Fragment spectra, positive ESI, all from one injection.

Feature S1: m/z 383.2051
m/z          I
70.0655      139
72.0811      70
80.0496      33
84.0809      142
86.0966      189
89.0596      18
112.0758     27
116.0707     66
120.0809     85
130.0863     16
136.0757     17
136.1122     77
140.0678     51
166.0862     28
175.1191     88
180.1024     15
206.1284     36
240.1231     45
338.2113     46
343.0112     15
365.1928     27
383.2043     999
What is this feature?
Fragments with one fitting formula: 136.1122 C9H14N+, 116.0707 C5H10NO2+, 89.0596 C4H9O2+, 86.0966 C5H12N+, 84.0809 C5H10N+, 80.0496 C5H6N+, 72.0811 C4H10N+, 70.0655 C4H8N+. Possible markers: 86.0966 (leucine or isoleucine immonium), 84.0809 (lysine or pipecolate immonium), 70.0655 (proline immonium). Retention 2.7 min.

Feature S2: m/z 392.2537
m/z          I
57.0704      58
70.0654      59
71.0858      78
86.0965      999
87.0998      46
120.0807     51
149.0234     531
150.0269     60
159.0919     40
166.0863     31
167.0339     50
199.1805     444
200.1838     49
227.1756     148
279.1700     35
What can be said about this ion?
[M+H]+ of C21H33N3O4; a weak lead is Leu-Leu-Phe, CC(C)CC(N)C(=O)NC(CC(C)C)C(=O)NC(Cc1ccccc1)C(=O)O or something close to it. (p = 0.52). Retention 2.7 min.
Possible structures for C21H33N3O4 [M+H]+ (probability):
- Leu-Leu-Phe, CC(C)CC(N)C(=O)NC(CC(C)C)C(=O)NC(Cc1ccccc1)C(=O)O 0.23
- Leu-Ile-Phe, CCC(C)C(NC(=O)C(N)CC(C)C)C(=O)NC(Cc1ccccc1)C(=O)O 0.10
- Ile-Leu-Phe, CCC(C)C(N)C(=O)NC(CC(C)C)C(=O)NC(Cc1ccccc1)C(=O)O 0.06
- Ile-Ile-Phe, CCC(C)C(N)C(=O)NC(C(=O)NC(Cc1ccccc1)C(=O)O)C(C)CC 0.06
- none of these 0.55
Annotated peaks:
- 57.0704 C4H9+
- 70.0654 C4H8N+
- 71.0858 C5H11+
- 86.0965 C5H12N+
- 149.0234 C8H5O3+
- 159.0919 C10H11N2+
- 167.0339 C8H7O4+
- 199.1805 C11H23N2O+
- 227.1756 C12H23N2O2+

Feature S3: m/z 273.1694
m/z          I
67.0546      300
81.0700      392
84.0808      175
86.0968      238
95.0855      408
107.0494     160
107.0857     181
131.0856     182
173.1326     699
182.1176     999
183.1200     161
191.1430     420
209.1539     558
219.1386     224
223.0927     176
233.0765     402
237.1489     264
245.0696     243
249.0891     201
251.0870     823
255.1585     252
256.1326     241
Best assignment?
Neutral losses: H2O to 255.1585, 2 H2O to 237.1489, 3 H2O to 219.1386, CH2O2 + H2O to 209.1539. Fragments with one fitting formula: 173.1326 C13H17+, 131.0856 C10H11+, 107.0857 C8H11+, 95.0855 C7H11+, 86.0968 C5H12N+, 84.0808 C5H10N+, 81.0700 C6H9+, 67.0546 C5H7+. Possible markers: 86.0968 (leucine or isoleucine immonium), 84.0808 (lysine or pipecolate immonium). Retention 2.7 min.

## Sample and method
Organism or sample type: Mus musculus
Instrument: QExactive
Run details: time: 1 week; strain: DBA/2J; material: feces
Study: Mouse Paroxetine administration
